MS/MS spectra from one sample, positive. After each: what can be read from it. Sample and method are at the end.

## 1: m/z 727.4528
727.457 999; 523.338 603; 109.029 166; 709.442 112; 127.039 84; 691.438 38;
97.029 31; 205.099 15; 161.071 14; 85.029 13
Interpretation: Low-mass fragments fit 127.039 C6H7O3+, 109.029 C6H5O2+, 97.029 C5H5O2+. Eluted at 544 s.

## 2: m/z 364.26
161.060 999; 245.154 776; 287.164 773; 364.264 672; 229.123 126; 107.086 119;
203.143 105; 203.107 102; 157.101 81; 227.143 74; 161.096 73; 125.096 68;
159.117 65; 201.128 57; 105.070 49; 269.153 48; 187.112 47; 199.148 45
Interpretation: Low-mass fragments fit 125.096 C8H13O+, 107.086 C8H11+. Eluted at 546 s.

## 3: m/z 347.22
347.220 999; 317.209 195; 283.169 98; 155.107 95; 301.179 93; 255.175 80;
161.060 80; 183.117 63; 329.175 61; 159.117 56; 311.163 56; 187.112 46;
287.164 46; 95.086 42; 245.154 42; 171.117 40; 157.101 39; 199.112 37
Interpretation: Low-mass fragments fit 171.117 C13H15+, 155.107 C9H15O2+, 95.086 C7H11+. Eluted at 547 s.

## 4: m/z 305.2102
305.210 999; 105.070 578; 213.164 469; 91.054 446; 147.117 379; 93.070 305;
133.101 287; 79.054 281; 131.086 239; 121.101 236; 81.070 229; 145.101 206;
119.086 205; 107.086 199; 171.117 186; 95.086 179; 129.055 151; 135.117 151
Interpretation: Low-mass fragments fit 171.117 C13H15+, 147.117 C11H15+, 135.117 C10H15+, 131.086 C10H11+, 129.055 C6H9O3+, 121.101 C9H13+, 119.086 C9H11+, 107.086 C8H11+, 105.070 C8H9+, 95.086 C7H11+, 93.070 C7H9+, 91.054 C7H7+, 81.070 C6H9+, 79.054 C6H7+. Eluted at 549 s.

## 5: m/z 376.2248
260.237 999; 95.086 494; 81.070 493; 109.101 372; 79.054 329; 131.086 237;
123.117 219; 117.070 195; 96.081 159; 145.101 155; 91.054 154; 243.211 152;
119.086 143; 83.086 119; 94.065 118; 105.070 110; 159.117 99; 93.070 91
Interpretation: Low-mass fragments fit 131.086 C10H11+, 123.117 C9H15+, 119.086 C9H11+, 117.070 C9H9+, 109.101 C8H13+, 105.070 C8H9+, 96.081 C6H10N+, 95.086 C7H11+, 94.065 C6H8N+, 93.070 C7H9+, 91.054 C7H7+, 83.086 C6H11+, 81.070 C6H9+, 79.054 C6H7+. Eluted at 550 s.

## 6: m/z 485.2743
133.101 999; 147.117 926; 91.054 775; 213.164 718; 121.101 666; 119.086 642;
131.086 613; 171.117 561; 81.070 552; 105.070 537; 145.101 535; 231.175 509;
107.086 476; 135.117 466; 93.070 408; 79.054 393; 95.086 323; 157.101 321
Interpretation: Low-mass fragments fit 171.117 C13H15+, 147.117 C11H15+, 135.117 C10H15+, 131.086 C10H11+, 121.101 C9H13+, 119.086 C9H11+, 107.086 C8H11+, 105.070 C8H9+, 95.086 C7H11+, 93.070 C7H9+, 91.054 C7H7+, 81.070 C6H9+, 79.054 C6H7+. Eluted at 551 s.

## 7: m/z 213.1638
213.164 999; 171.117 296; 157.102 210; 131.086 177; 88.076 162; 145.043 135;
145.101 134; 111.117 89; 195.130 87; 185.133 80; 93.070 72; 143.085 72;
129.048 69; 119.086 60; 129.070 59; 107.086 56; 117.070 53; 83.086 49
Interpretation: Low-mass fragments fit 171.117 C13H15+, 143.085 C11H11+, 131.086 C10H11+, 129.070 C10H9+, 119.086 C9H11+, 117.070 C9H9+, 107.086 C8H11+, 93.070 C7H9+, 83.086 C6H11+. Eluted at 551 s.

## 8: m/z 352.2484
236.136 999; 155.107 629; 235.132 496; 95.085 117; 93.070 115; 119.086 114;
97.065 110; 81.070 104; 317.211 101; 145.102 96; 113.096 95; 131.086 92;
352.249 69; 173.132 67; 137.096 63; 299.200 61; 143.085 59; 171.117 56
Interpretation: Low-mass fragments fit 173.132 C13H17+, 155.107 C9H15O2+, 143.085 C11H11+, 137.096 C9H13O+, 131.086 C10H11+, 119.086 C9H11+, 113.096 C7H13O+, 97.065 C6H9O+, 95.085 C7H11+, 93.070 C7H9+, 81.070 C6H9+. Eluted at 553 s.

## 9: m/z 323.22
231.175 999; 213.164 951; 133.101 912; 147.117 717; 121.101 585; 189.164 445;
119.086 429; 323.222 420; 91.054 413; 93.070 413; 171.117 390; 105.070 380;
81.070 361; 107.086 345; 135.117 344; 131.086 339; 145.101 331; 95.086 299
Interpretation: Low-mass fragments fit 147.117 C11H15+, 135.117 C10H15+, 131.086 C10H11+, 121.101 C9H13+, 119.086 C9H11+, 107.086 C8H11+, 105.070 C8H9+, 95.086 C7H11+, 93.070 C7H9+, 91.054 C7H7+, 81.070 C6H9+. Eluted at 554 s.

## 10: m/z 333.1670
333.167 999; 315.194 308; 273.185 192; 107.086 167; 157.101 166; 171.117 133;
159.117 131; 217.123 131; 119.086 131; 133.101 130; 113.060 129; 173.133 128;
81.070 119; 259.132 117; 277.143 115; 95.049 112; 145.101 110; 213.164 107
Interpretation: Low-mass fragments fit 173.133 C13H17+, 171.117 C13H15+, 119.086 C9H11+, 113.060 C6H9O2+, 107.086 C8H11+, 95.049 C6H7O+, 81.070 C6H9+. Eluted at 555 s.

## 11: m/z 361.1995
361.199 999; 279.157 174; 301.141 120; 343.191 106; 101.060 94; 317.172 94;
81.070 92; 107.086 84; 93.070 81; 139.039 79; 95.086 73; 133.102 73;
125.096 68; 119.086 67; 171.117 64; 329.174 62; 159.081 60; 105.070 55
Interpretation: Low-mass fragments fit 171.117 C13H15+, 139.039 C7H7O3+, 125.096 C8H13O+, 119.086 C9H11+, 107.086 C8H11+, 105.070 C8H9+, 101.060 C5H9O2+, 95.086 C7H11+, 93.070 C7H9+, 81.070 C6H9+. Eluted at 556 s.

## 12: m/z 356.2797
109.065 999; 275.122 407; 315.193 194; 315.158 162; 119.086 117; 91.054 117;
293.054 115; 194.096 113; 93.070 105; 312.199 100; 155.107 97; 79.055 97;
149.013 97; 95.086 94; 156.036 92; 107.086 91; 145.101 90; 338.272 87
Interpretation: Low-mass fragments fit 155.107 C9H15O2+, 119.086 C9H11+, 109.065 C7H9O+, 107.086 C8H11+, 95.086 C7H11+, 93.070 C7H9+, 91.054 C7H7+, 79.055 C6H7+. Eluted at 556 s.

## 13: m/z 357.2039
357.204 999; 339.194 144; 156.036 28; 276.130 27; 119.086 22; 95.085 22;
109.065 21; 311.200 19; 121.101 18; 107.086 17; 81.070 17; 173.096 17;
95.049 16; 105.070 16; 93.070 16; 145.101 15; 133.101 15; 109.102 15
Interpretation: Low-mass fragments fit 121.101 C9H13+, 119.086 C9H11+, 109.102 C8H13+, 109.065 C7H9O+, 107.086 C8H11+, 105.070 C8H9+, 95.085 C7H11+, 95.049 C6H7O+, 93.070 C7H9+, 81.070 C6H9+. Eluted at 557 s.

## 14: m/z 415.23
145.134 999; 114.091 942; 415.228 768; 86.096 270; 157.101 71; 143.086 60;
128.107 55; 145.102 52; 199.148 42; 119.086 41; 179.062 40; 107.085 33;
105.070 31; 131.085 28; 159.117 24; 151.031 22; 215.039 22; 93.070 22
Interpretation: Low-mass fragments fit 145.134 C7H17N2O+, 143.086 C11H11+, 128.107 C7H14NO+, 114.091 C6H12NO+, 86.096 C5H12N+. Eluted at 557 s.

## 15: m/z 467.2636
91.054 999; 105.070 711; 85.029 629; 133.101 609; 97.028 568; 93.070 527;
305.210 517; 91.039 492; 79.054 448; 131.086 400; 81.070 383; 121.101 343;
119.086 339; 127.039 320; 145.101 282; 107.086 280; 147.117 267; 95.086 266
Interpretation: Low-mass fragments fit 147.117 C11H15+, 131.086 C10H11+, 127.039 C6H7O3+, 121.101 C9H13+, 119.086 C9H11+, 107.086 C8H11+, 105.070 C8H9+, 97.028 C5H5O2+, 95.086 C7H11+, 93.070 C7H9+, 91.054 C7H7+, 91.039 C3H7O3+, 85.029 C4H5O2+, 81.070 C6H9+, 79.054 C6H7+. Eluted at 558 s.

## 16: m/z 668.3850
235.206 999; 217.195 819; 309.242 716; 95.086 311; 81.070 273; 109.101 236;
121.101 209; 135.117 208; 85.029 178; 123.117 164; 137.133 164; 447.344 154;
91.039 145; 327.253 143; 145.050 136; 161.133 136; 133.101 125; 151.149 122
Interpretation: Low-mass fragments fit 161.133 C12H17+, 151.149 C11H19+, 145.050 C6H9O4+, 137.133 C10H17+, 135.117 C10H15+, 123.117 C9H15+, 121.101 C9H13+, 109.101 C8H13+, 95.086 C7H11+, 91.039 C3H7O3+, 85.029 C4H5O2+, 81.070 C6H9+. Eluted at 558 s.

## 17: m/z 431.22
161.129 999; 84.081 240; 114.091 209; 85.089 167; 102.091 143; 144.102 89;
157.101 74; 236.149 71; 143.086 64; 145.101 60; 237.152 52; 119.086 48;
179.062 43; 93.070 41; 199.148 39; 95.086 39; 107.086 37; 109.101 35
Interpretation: Low-mass fragments fit 161.129 C7H17N2O2+, 144.102 C7H14NO2+, 143.086 C11H11+, 114.091 C6H12NO+, 102.091 C5H12NO+, 84.081 C5H10N+. Eluted at 559 s.

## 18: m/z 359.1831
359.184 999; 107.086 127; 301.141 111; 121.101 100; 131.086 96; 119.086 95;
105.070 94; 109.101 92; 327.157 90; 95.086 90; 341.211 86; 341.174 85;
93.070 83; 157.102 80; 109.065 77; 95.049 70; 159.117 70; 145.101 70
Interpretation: Low-mass fragments fit 131.086 C10H11+, 121.101 C9H13+, 119.086 C9H11+, 109.101 C8H13+, 109.065 C7H9O+, 107.086 C8H11+, 105.070 C8H9+, 95.086 C7H11+, 95.049 C6H7O+, 93.070 C7H9+. Eluted at 562 s.

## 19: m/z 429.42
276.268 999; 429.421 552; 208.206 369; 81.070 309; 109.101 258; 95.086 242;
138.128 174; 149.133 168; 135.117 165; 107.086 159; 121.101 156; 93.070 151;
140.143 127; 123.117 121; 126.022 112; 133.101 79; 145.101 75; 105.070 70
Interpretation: Low-mass fragments fit 149.133 C11H17+, 140.143 C9H18N+, 138.128 C9H16N+, 135.117 C10H15+, 123.117 C9H15+, 121.101 C9H13+, 109.101 C8H13+, 107.086 C8H11+, 105.070 C8H9+, 95.086 C7H11+, 93.070 C7H9+, 81.070 C6H9+. Eluted at 562 s.

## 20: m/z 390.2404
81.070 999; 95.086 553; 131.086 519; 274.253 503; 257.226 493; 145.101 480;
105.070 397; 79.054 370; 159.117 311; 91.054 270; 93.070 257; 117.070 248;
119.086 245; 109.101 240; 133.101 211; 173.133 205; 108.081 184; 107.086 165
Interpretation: Low-mass fragments fit 173.133 C13H17+, 131.086 C10H11+, 119.086 C9H11+, 117.070 C9H9+, 109.101 C8H13+, 108.081 C7H10N+, 107.086 C8H11+, 105.070 C8H9+, 95.086 C7H11+, 93.070 C7H9+, 91.054 C7H7+, 81.070 C6H9+, 79.054 C6H7+. Eluted at 563 s.

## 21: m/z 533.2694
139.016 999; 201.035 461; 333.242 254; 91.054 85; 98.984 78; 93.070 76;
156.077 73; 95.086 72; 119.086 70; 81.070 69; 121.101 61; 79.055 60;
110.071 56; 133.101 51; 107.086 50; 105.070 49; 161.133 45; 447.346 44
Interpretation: Low-mass fragments fit 156.077 C6H10N3O2+, 121.101 C9H13+, 119.086 C9H11+, 110.071 C5H8N3+, 107.086 C8H11+, 95.086 C7H11+, 93.070 C7H9+, 91.054 C7H7+, 81.070 C6H9+, 79.055 C6H7+. Eluted at 564 s.

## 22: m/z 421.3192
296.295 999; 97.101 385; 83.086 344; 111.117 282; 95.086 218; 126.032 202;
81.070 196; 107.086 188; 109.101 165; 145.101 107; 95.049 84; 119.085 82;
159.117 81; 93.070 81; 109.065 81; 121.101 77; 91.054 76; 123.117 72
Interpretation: Low-mass fragments fit 123.117 C9H15+, 121.101 C9H13+, 119.085 C9H11+, 111.117 C8H15+, 109.101 C8H13+, 109.065 C7H9O+, 107.086 C8H11+, 97.101 C7H13+, 95.086 C7H11+, 95.049 C6H7O+, 93.070 C7H9+, 91.054 C7H7+, 83.086 C6H11+, 81.070 C6H9+. Eluted at 565 s.

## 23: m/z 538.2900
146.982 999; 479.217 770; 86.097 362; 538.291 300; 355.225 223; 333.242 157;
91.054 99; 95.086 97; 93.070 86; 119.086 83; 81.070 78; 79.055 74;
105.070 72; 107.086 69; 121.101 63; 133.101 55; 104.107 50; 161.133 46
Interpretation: Low-mass fragments fit 121.101 C9H13+, 119.086 C9H11+, 107.086 C8H11+, 105.070 C8H9+, 104.107 C5H14NO+, 95.086 C7H11+, 93.070 C7H9+, 91.054 C7H7+, 86.097 C5H12N+, 81.070 C6H9+, 79.055 C6H7+. Eluted at 565 s.

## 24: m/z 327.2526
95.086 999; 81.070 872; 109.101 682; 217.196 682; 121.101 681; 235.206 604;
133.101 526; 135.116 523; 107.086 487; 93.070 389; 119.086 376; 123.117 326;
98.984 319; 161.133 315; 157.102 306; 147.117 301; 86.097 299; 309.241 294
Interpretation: Low-mass fragments fit 135.116 C10H15+, 123.117 C9H15+, 121.101 C9H13+, 119.086 C9H11+, 109.101 C8H13+, 107.086 C8H11+, 95.086 C7H11+, 93.070 C7H9+, 86.097 C5H12N+, 81.070 C6H9+. Eluted at 567 s.

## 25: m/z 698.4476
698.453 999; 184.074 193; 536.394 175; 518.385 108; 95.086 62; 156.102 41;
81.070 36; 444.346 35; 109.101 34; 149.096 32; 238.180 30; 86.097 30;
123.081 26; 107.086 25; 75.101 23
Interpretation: Low-mass fragments fit 156.102 C8H14NO2+, 149.096 C10H13O+, 123.081 C8H11O+, 109.101 C8H13+, 107.086 C8H11+, 95.086 C7H11+, 86.097 C5H12N+, 81.070 C6H9+. Eluted at 569 s.

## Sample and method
Source given for the study: environmental samples
Acquired on: Q Exactive
Extract: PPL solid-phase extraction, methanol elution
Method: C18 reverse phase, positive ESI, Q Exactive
Latitude and longitude as deposited: 34.85 N, 121.41 W
Material: seawater dissolved organic matter
Dataset: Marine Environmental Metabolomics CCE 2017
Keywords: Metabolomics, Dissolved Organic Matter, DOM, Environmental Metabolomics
